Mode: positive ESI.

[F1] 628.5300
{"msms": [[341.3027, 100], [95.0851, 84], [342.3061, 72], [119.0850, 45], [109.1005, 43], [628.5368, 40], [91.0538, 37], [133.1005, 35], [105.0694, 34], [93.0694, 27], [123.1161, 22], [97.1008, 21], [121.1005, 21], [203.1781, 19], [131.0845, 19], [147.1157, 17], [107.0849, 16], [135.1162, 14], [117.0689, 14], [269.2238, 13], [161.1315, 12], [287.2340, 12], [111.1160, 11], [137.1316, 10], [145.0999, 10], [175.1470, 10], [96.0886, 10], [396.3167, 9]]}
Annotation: Low-mass fragments fit 161.1315 C12H17+, 147.1157 C11H15+, 145.0999 C11H13+, 137.1316 C10H17+, 135.1162 C10H15+, 133.1005 C10H13+, 131.0845 C10H11+, 123.1161 C9H15+, 121.1005 C9H13+, 119.0850 C9H11+, 117.0689 C9H9+, 111.1160 C8H15+, 109.1005 C8H13+, 107.0849 C8H11+, 105.0694 C8H9+, 97.1008 C7H13+, 95.0851 C7H11+, 93.0694 C7H9+, 91.0538 C7H7+. Commonly read as 91.0538 (benzyl or tropylium), though other structures fit. It comes off at 35.1 min.

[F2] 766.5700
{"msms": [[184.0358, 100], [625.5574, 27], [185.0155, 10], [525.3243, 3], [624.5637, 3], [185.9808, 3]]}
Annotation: Best ion formula, uncertain: C44H81NO7P+. Class: Glycerophospholipids. (p = 0.72). It comes off at 37.9 min.
Peak assignments: 184.0358 = C4H11NO5P+

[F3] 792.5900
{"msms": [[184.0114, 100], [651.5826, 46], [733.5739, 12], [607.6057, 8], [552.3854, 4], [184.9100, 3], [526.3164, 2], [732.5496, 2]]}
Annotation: Best ion formula, uncertain: C46H83NO7P+. This scan alone may not settle the call. (p = 0.59). It comes off at 43.0 min.
Peak assignments: 651.5826 = C41H80O3P+ (loss of C5H3NO4); 733.5739 = C44H80NO5P+•

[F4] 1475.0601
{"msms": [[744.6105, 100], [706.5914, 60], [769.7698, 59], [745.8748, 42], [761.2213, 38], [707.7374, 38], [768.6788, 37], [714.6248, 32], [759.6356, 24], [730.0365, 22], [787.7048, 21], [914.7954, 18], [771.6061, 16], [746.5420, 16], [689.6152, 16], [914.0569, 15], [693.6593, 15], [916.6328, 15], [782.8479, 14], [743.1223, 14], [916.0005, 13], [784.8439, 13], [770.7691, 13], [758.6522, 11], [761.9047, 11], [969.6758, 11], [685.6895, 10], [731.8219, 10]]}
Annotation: Best ion formula, uncertain: C81H154NO17P2+. Much of the strong signal is not assigned to this ion. It comes off at 43.4 min.

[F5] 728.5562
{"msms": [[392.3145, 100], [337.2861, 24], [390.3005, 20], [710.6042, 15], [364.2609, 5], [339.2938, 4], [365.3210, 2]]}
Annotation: Likely formula C41H78NO7P ([M+H]+, ion C41H79NO7P+). (p = 0.90). It comes off at 50.0 min.
Peak assignments: 392.3145 = C24H42NO3+

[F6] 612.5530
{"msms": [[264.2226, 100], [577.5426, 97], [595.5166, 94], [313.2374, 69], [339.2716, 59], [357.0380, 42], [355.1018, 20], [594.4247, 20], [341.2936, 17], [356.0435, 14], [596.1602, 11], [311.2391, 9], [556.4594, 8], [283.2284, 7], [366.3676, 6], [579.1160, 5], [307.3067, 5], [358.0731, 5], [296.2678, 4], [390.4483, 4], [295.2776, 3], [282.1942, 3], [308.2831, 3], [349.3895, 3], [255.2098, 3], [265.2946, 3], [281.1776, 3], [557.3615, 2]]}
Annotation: Best ion formula, uncertain: C37H74NO5+. It comes off at 54.1 min.

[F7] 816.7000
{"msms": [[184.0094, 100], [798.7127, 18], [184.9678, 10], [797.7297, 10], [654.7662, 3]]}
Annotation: Best ion formula, uncertain: C47H96N2O6P+. What was isolated is the M+1 isotope of that ion. It comes off at 59.0 min.

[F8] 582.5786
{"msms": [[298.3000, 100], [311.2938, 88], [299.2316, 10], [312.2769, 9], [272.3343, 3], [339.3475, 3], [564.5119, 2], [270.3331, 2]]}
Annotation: Ion formula C37H76NO3+; adduct and structure open. This scan alone may not settle the call. It comes off at 60.0 min.

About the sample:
Sample origin: Homo sapiens
Acquired on: LTQ Orbitrap Velos
Study design: Lipidomics of human 2B4 cells mock-infected or infected with icSARS-CoV or the icSARS-CoV delta ORF6 mutant at MOI 5. Cells were harvested over a time course from 0 to 72 h post-infection, with replicates per group.
Preparation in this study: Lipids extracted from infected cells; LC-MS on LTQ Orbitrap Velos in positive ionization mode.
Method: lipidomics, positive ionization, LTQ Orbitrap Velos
Dose: MOI 5
Time: 36 h post-infection
Strain: 2B4
Material: cells
Treatment: icSARS-CoV infection
Data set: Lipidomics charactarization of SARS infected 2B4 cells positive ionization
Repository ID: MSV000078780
